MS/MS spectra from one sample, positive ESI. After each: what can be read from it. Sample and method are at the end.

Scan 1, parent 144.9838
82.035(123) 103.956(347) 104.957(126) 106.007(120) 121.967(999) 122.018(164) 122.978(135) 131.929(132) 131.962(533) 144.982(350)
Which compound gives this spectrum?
Likely inorganic or metal-containing ion. A better scan would help confirm this. Eluted at 452 s.

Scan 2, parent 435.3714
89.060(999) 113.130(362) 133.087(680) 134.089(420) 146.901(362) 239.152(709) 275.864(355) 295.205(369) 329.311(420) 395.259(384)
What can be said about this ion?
Fragments with one fitting formula: 89.060 C4H9O2+. Formula: undetermined. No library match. Eluted at 452 s.

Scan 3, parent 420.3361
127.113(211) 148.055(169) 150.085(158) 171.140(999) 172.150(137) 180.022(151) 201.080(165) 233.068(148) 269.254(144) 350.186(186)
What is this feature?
Tentative composition C22H46NO6+. A better scan would help confirm this. Some main peaks are unassigned, so the spectrum may be mixed. Eluted at 452 s.

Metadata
Organism or sample type: Homo sapiens
Acquired on: maXis
Study design: Skin molecules were sampled by swabbing the hands of volunteers and their mobile phones to test whether traces of a person can be detected on objects. Runs cover several hand samples per volunteer plus one phone sample.
Material: mobile phone surface swab
Method: C18 reverse phase, ESI positive, maXis
Extract: ethanol-water (1:1)
Project: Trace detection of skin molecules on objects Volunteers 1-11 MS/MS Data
Tags: proteomics
